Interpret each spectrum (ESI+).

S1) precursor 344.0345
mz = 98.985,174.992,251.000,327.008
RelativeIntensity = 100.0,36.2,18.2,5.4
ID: Likely formula C9H18Cl3O4P ([M+NH4]+, ion C9H22Cl3NO4P+). Elutes at 382 s.

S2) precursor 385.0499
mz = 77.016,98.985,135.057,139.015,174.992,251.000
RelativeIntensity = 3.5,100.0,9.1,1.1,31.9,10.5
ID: Likely formula C12H24Cl3O5P ([M+H]+, ion C12H25Cl3O5P+). Elutes at 386 s.

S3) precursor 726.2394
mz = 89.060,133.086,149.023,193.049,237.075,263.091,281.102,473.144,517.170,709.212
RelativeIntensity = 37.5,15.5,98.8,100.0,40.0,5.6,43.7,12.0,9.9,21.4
label = C4H9O2+,C6H13O3+,C8H5O3+,C10H9O4+,C12H13O5+,C14H15O5+,C14H17O6+,C24H25O10+,C26H29O11+,C36H37O15+
ID: Likely formula C36H36O15 ([M+NH4]+, ion C36H40NO15+). Likely class: Carboxylic acids and derivatives. Estimated probability 0.84. Elutes at 389 s.
Possible structures for C36H36O15 [M+NH4]+ (probability): O=C1OCCOCCOC(=O)c2ccccc2C(=O)OCCOCCOC(=O)c2ccccc2C(=O)OCCOCCOC(=O)c2ccccc21 (in silico) (9%); O=C1OCCOCCOCCOC(=O)c2ccccc2C(=O)OCCOC(=O)c2ccccc2C(=O)OCCOCCOC(=O)c2ccccc21 (in silico) (4%); something else (87%)

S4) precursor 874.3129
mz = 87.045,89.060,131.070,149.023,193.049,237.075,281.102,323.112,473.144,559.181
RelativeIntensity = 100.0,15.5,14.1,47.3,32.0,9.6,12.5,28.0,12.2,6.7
label = C4H7O2+,C4H9O2+,C6H11O3+,C8H5O3+,C10H9O4+,C12H13O5+,C14H17O6+,C16H19O7+,C24H25O10+,C28H31O12+
ID: Likely formula C42H48O19 ([M+NH4]+, ion C42H52NO19+). Estimated probability 0.80. Elutes at 382 s.
Possible structures for C42H48O19 [M+NH4]+ (probability): CC(=O)OCCOCCOC(=O)c1ccccc1C(=O)OCCOCCOC(=O)c1ccccc1C(=O)OCCOCCOC(=O)c1ccccc1C(=O)OCCOCCO (in silico) (15%); CC(=O)OCCOCCOCCOC(=O)c1ccccc1C(=O)OCCOCCOC(=O)c1ccccc1C(=O)OCCOCCOC(=O)c1ccccc1C(=O)OCCO (in silico) (3%); something else (82%)

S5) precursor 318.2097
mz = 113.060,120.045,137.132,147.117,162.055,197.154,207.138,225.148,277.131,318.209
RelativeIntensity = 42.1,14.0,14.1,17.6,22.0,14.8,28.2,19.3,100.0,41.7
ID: Small ions: 137.132 C10H17+, 113.060 C6H9O2+. Elutes at 373 s.

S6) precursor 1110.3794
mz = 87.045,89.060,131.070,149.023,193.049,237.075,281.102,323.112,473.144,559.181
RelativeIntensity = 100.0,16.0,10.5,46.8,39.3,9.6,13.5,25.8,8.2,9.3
label = C4H7O2+,C4H9O2+,C6H11O3+,C8H5O3+,C10H9O4+,C12H13O5+,C14H17O6+,C16H19O7+,C24H25O10+,-
ID: Best ion formula, uncertain: C54H64NO24+. Estimated probability 0.70. Elutes at 390 s.
Possible structures for C54H60O24 [M+NH4]+ (probability): CC(=O)OCCOCCOC(=O)c1ccccc1C(=O)OCCOCCOC(=O)c1ccccc1C(=O)OCCOCCOC(=O)c1ccccc1C(=O)OCCOCCOC(=O)c1ccccc1C(=O)OCCOCCO (in silico) (16%); something else (84%)

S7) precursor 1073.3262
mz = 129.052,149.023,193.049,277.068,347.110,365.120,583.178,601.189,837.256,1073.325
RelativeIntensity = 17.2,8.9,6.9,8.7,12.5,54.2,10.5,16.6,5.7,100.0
label = C4H10NaO3+,C8H5O3+,C10H9O4+,C12H14NaO6+,C16H20NaO7+,C16H22NaO8+,-,-,-,C52H58NaO23+ precursor
ID: Likely Cochphthester G, O=C(OCCOCCO)c1ccccc1C(=O)OCCOCCOC(=O)c1ccccc1C(=O)OCCOCCOC(=O)c1ccccc1C(=O)OCCOCCOC(=O)c1ccccc1C(=O)OCCOCCO (C52H58O23, [M+Na]+). Estimated probability 0.74. Elutes at 382 s.
Possible structures for C52H58O23 [M+Na]+ (probability): Cochphthester G, O=C(OCCOCCO)c1ccccc1C(=O)OCCOCCOC(=O)c1ccccc1C(=O)OCCOCCOC(=O)c1ccccc1C(=O)OCCOCCOC(=O)c1ccccc1C(=O)OCCOCCO (74%); something else (26%)

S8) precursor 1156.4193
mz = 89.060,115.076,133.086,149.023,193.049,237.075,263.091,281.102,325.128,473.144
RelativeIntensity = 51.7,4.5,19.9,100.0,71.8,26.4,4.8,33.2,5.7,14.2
label = C4H9O2+,C6H11O2+,C6H13O3+,C8H5O3+,C10H9O4+,C12H13O5+,C14H15O5+,C14H17O6+,C16H21O7+,C24H25O10+
ID: Likely formula C56H66O25 ([M+NH4]+, ion C56H70NO25+). Likely class: Benzene and substituted derivatives. Estimated probability 0.89. Elutes at 379 s.
Possible structures for C56H66O25 [M+NH4]+ (probability): O=C(OCCOCCO)c1ccccc1C(=O)OCCOCCOC(=O)c1ccccc1C(=O)OCCOCCOC(=O)c1ccccc1C(=O)OCCOCCOC(=O)c1ccccc1C(=O)OCCOCCOCCOCCO (in silico) (14%); O=C(OCCOCCOCCO)c1ccccc1C(=O)OCCOCCOC(=O)c1ccccc1C(=O)OCCOCCOC(=O)c1ccccc1C(=O)OCCOCCOC(=O)c1ccccc1C(=O)OCCOCCOCCO (in silico) (5%); O=C(O)c1ccccc1C(=O)OCCOCCOCCOC(=O)c1ccccc1C(=O)OCCOCCOCCOC(=O)c1ccccc1C(=O)OCCOCCOCCOC(=O)c1ccccc1C(=O)OCCOCCOCCO (in silico) (3%); something else (78%)

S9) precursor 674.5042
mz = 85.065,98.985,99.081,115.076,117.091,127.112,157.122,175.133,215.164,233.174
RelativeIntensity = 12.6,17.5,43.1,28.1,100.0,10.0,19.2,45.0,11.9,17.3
label = C5H9O+,-,C6H11O+,C6H11O2+,C6H13O2+,C8H15O+,C9H17O2+,C9H19O3+,C12H23O3+,C12H25O4+
ID: [M+NH4]+ of C33H68O12; best candidate, uncertain: PPG (11), CC(O)COC(C)COC(C)COC(C)COC(C)COC(C)COC(C)COC(C)COC(C)COC(C)COC(C)CO. Likely class: Organooxygen compounds. Estimated probability 0.68. Elutes at 380 s.
Possible structures for C33H68O12 [M+NH4]+ (probability): PPG (11), CC(O)COC(C)COC(C)COC(C)COC(C)COC(C)COC(C)COC(C)COC(C)COC(C)COC(C)CO (68%); something else (32%)

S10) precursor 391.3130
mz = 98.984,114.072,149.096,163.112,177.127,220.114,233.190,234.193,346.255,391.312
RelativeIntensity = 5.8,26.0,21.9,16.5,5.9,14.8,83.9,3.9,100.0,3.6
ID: Mass differences fit C2H7N to 346.255. Small ions: 149.096 C10H13O+. Elutes at 386 s.

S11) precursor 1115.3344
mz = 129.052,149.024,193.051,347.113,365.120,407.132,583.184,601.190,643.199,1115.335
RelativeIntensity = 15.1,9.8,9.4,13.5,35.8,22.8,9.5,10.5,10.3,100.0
label = C4H10NaO3+,C8H5O3+,C10H9O4+,C18H19O7+,C16H22NaO8+,C18H24NaO9+,-,-,-,C54H60NaO24+ precursor
ID: Likely formula C54H60O24 ([M+Na]+, ion C54H60NaO24+). Estimated probability 0.87. Elutes at 388 s.
Possible structures for C54H60O24 [M+Na]+ (probability): CC(=O)OCCOCCOC(=O)c1ccccc1C(=O)OCCOCCOC(=O)c1ccccc1C(=O)OCCOCCOC(=O)c1ccccc1C(=O)OCCOCCOC(=O)c1ccccc1C(=O)OCCOCCO (in silico) (16%); something else (84%)

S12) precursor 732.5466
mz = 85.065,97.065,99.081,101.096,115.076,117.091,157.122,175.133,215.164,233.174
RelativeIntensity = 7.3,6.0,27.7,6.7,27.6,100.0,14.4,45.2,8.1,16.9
label = C5H9O+,C6H9O+,C6H11O+,C6H13O+,C6H11O2+,C6H13O2+,C9H17O2+,C9H19O3+,C12H23O3+,C12H25O4+
ID: Likely PPG (12), CC(O)COC(C)COC(C)COC(C)COC(C)COC(C)COC(C)COC(C)COC(C)COC(C)COC(C)COC(C)CO (C36H74O13, [M+NH4]+). Likely class: Organooxygen compounds. Estimated probability 0.88. Elutes at 386 s.
Possible structures for C36H74O13 [M+NH4]+ (probability): PPG (12), CC(O)COC(C)COC(C)COC(C)COC(C)COC(C)COC(C)COC(C)COC(C)COC(C)COC(C)COC(C)CO (88%); something else (12%)

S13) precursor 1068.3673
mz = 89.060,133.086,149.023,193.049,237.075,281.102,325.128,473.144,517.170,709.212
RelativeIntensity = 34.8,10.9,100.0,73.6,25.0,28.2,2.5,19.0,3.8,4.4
label = C4H9O2+,C6H13O3+,C8H5O3+,C10H9O4+,C12H13O5+,C14H17O6+,-,C24H25O10+,-,C36H37O15+
ID: Likely formula C52H58O23 ([M+NH4]+, ion C52H62NO23+). Estimated probability 0.74. Elutes at 376 s.
Possible structures for C52H58O23 [M+NH4]+ (probability): Cochphthester G, O=C(OCCOCCO)c1ccccc1C(=O)OCCOCCOC(=O)c1ccccc1C(=O)OCCOCCOC(=O)c1ccccc1C(=O)OCCOCCOC(=O)c1ccccc1C(=O)OCCOCCO (14%); O=C(OCCO)c1ccccc1C(=O)OCCOCCOC(=O)c1ccccc1C(=O)OCCOCCOC(=O)c1ccccc1C(=O)OCCOCCOC(=O)c1ccccc1C(=O)OCCOCCOCCO (in silico) (4%); something else (82%)

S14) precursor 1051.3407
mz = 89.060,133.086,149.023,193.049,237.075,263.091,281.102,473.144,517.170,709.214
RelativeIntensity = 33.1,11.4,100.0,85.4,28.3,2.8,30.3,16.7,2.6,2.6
label = C4H9O2+,C6H13O3+,C8H5O3+,C10H9O4+,C12H13O5+,-,C14H17O6+,C24H25O10+,-,-
ID: Best ion formula, uncertain: C52H59O23+. Estimated probability 0.61. Elutes at 379 s.
Possible structures for C52H58O23 [M+H]+ (probability): Cochphthester G, O=C(OCCOCCO)c1ccccc1C(=O)OCCOCCOC(=O)c1ccccc1C(=O)OCCOCCOC(=O)c1ccccc1C(=O)OCCOCCOC(=O)c1ccccc1C(=O)OCCOCCO (16%); O=C(OCCO)c1ccccc1C(=O)OCCOCCOC(=O)c1ccccc1C(=O)OCCOCCOC(=O)c1ccccc1C(=O)OCCOCCOC(=O)c1ccccc1C(=O)OCCOCCOCCO (in silico) (6%); O=C(O)c1ccccc1C(=O)OCCOCCOCCOCCOC(=O)c1ccccc1C(=O)OCCOCCOC(=O)c1ccccc1C(=O)OCCOCCOCCOCCOC(=O)c1ccccc1C(=O)O (in silico) (3%); something else (75%)

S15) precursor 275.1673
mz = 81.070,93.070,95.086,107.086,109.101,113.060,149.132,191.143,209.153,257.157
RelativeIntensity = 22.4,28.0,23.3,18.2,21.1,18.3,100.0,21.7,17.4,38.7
label = C6H9+,C7H9+,C7H11+,C8H11+,C8H13+,C6H9O2+,C11H17+,C13H19O+,C13H21O2+,C14H25O2S+
ID: Best ion formula, uncertain: C14H27O3S+. Estimated probability 0.65. Elutes at 368 s.

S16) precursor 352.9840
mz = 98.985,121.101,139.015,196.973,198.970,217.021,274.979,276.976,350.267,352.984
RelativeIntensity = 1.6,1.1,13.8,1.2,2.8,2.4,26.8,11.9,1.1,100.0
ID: Likely inorganic or metal-containing ion. Estimated probability 0.80. Elutes at 375 s.

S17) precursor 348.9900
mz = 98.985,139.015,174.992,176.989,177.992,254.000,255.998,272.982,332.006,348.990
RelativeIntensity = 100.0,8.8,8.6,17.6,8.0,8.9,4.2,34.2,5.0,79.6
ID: Ion formula C9H18Cl3NaO4P+; adduct and structure open. Elutes at 375 s.

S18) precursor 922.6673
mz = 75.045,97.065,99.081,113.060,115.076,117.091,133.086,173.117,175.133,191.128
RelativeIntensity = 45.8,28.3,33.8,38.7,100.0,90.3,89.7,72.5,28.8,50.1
label = C3H7O2+,C6H9O+,C6H11O+,C6H9O2+,C6H11O2+,C6H13O2+,C6H13O3+,C9H17O3+,C9H19O3+,C9H19O4+
ID: Best ion formula, uncertain: C45H96NO17+. Estimated probability 0.58. Elutes at 383 s.

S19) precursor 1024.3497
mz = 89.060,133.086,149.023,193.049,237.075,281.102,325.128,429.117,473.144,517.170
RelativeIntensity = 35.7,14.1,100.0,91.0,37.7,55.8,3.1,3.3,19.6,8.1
label = C4H9O2+,C6H13O3+,C8H5O3+,C10H9O4+,C12H13O5+,C14H17O6+,-,-,C24H25O10+,C26H29O11+
ID: Likely formula C50H54O22 ([M+NH4]+, ion C50H58NO22+). Estimated probability 0.72. Elutes at 379 s.
Possible structures for C50H54O22 [M+NH4]+ (probability): O=C(OCCO)c1ccccc1C(=O)OCCOCCOC(=O)c1ccccc1C(=O)OCCOCCOC(=O)c1ccccc1C(=O)OCCOCCOC(=O)c1ccccc1C(=O)OCCOCCO (in silico) (6%); O=C(O)c1ccccc1C(=O)OCCOCCOC(=O)c1ccccc1C(=O)OCCOCCOC(=O)c1ccccc1C(=O)OCCOCCOC(=O)c1ccccc1C(=O)OCCOCCOCCO (in silico) (6%); something else (88%)

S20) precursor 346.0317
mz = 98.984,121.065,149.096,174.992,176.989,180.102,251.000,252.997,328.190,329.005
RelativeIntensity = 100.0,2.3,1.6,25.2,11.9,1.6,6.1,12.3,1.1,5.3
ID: Best ion formula, uncertain: C9H22Cl3NO4P+. The selected precursor is its M+2 isotope peak. Elutes at 381 s.

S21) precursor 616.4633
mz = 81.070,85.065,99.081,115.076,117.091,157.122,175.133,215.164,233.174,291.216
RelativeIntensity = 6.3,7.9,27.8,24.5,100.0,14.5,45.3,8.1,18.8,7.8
label = C6H9+,C5H9O+,C6H11O+,C6H11O2+,C6H13O2+,C9H17O2+,C9H19O3+,C12H23O3+,C12H25O4+,C15H31O5+
ID: Tentatively PPG (10), CC(O)COC(C)COC(C)COC(C)COC(C)COC(C)COC(C)COC(C)COC(C)COC(C)CO or a related isomer (C30H62O11, [M+NH4]+). Likely class: Organooxygen compounds. Estimated probability 0.52. Elutes at 369 s.

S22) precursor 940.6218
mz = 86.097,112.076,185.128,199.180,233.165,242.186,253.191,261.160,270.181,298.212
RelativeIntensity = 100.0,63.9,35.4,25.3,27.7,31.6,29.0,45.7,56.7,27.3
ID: Small ions: 112.076 C6H10NO+, 86.097 C5H12N+. Often a marker: 86.097 (leucine or isoleucine immonium); isomers are possible. Elutes at 388 s.

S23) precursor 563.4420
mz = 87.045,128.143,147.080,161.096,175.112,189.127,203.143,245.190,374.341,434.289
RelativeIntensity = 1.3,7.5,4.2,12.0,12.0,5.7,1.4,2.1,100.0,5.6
label = -,C8H18N+,C10H11O+,C11H13O+,C12H15O+,C13H17O+,-,-,C25H44NO+,C25H40NO5+
ID: Best ion formula, uncertain: C33H59N2O5+. A better scan would help confirm this. Estimated probability 0.80. Elutes at 377 s.

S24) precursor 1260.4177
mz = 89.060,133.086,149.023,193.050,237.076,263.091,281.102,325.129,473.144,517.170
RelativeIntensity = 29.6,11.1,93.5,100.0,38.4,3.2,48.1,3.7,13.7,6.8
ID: Small ions: 133.086 C6H13O3+, 89.060 C4H9O2+. Often a marker: 89.060 (polyethylene glycol unit); isomers are possible. Elutes at 389 s.

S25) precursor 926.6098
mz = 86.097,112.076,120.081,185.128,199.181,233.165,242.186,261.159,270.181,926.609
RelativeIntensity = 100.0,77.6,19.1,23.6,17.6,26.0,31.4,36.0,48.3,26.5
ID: Small ions: 120.081 C8H10N+, 112.076 C6H10NO+, 86.097 C5H12N+. Often a marker: 120.081 (phenylalanine immonium), 86.097 (leucine or isoleucine immonium); isomers are possible. Elutes at 382 s.

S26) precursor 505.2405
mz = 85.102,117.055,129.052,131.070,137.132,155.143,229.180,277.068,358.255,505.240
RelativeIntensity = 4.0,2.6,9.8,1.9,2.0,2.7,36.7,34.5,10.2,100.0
label = C6H13+,C5H9O3+,C4H10NaO3+,C6H11O3+,C10H17+,C10H19O+,C13H25O3+,C12H14NaO6+,-,C25H38NaO9+ precursor
ID: Likely formula C25H38O9 ([M+Na]+, ion C25H38NaO9+). Estimated probability 0.76. Elutes at 390 s.
Possible structures for C25H38O9 [M+Na]+ (probability): CCCCCCCCCC(=O)OCC(O)COC(=O)c1ccccc1C(=O)OCCOCCO (in silico) (15%); something else (85%)

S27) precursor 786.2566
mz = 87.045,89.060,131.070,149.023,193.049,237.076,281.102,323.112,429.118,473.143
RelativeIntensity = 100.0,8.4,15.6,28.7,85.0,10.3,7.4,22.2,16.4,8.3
label = C4H7O2+,C4H9O2+,C6H11O3+,C8H5O3+,C10H9O4+,C12H13O5+,C14H17O6+,C16H19O7+,C22H21O9+,-
ID: Best ion formula, uncertain: C38H44NO17+. Estimated probability 0.60. Elutes at 383 s.
Possible structures for C38H40O17 [M+NH4]+ (probability): CC(=O)OCCOCCOC(=O)c1ccccc1C(=O)OCCOCCOC(=O)c1ccccc1C(=O)OCCOCCOC(=O)c1ccccc1C(=O)O (in silico) (16%); something else (84%)

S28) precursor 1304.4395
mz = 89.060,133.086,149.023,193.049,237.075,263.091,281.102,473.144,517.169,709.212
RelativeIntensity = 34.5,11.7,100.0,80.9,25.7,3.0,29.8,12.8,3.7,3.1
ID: Small ions: 133.086 C6H13O3+, 89.060 C4H9O2+. Often a marker: 89.060 (polyethylene glycol unit); isomers are possible. Elutes at 386 s.

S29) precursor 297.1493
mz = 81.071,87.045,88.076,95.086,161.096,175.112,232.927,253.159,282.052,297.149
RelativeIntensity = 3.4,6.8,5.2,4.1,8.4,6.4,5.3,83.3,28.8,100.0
label = C6H9+,C4H7O2+,-,C7H11+,C11H13O+,C12H15O+,-,C18H21O+,-,C19H21O3+ precursor
ID: Best ion formula, uncertain: C19H21O3+. Estimated probability 0.63. Elutes at 368 s.
Possible structures for C19H20O3 [M+H]+ (probability): O=C(O)Oc1ccc(C2CCCCC2=C2C=CC=CC2)cc1 (10%); something else (90%)

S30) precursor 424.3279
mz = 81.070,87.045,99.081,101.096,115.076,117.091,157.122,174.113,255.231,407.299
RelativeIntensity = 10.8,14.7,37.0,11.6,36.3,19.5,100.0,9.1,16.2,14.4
label = C6H9+,C4H7O2+,C6H11O+,C6H13O+,C6H11O2+,C6H13O2+,C9H17O2+,C8H16NO3+,-,-
ID: [M+NH4]+ of C21H42O7; best candidate, uncertain: C=CCOCC(C)OCC(C)OCC(C)OCC(C)OCC(C)OCC(C)O. Likely class: Organooxygen compounds. Estimated probability 0.61. Elutes at 370 s.
Possible structures for C21H42O7 [M+NH4]+ (probability): C=CCOCC(C)OCC(C)OCC(C)OCC(C)OCC(C)OCC(C)O (61%); something else (39%)

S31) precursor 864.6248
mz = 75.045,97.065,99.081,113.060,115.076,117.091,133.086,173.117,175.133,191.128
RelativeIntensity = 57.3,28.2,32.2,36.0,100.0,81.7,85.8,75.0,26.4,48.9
label = C3H7O2+,C6H9O+,C6H11O+,C6H9O2+,C6H11O2+,C6H13O2+,C6H13O3+,C9H17O3+,C9H19O3+,C9H19O4+
ID: Likely formula C42H86O16 ([M+NH4]+, ion C42H90NO16+). Estimated probability 0.74. Elutes at 378 s.

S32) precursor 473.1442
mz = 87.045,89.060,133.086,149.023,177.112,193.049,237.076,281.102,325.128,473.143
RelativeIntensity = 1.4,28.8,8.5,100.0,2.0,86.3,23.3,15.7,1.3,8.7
label = -,C4H9O2+,C6H13O3+,C8H5O3+,-,C10H9O4+,C12H13O5+,C14H17O6+,-,C24H25O10+ precursor
ID: Best ion formula, uncertain: C24H25O10+. Estimated probability 0.81. Elutes at 371 s.

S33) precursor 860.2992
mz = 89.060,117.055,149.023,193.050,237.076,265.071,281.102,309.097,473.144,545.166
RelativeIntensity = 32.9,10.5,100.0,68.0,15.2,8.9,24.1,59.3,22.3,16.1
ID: Small ions: 117.055 C5H9O3+, 89.060 C4H9O2+. Often a marker: 89.060 (polyethylene glycol unit); isomers are possible. Elutes at 377 s.

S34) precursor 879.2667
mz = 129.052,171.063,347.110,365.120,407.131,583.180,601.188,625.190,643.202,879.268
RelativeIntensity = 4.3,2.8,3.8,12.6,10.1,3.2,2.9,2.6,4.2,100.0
label = C4H10NaO3+,C6H12NaO4+,C16H20NaO7+,C16H22NaO8+,C18H24NaO9+,-,C28H34NaO13+,C30H34NaO13+,-,C42H48NaO19+ precursor
ID: Likely formula C42H48O19 ([M+Na]+, ion C42H48NaO19+). Another ion of the same compound would help confirm this. Estimated probability 0.75. Elutes at 378 s.

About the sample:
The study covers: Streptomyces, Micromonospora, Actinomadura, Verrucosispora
Instrument: Q Exactive
This injection: method: Q Exactive, C18, positive mode; medium: medium A1; time: 7 days; strain: PTE-006; material: bacterial culture crude extract; extract: ethyl acetate
Project: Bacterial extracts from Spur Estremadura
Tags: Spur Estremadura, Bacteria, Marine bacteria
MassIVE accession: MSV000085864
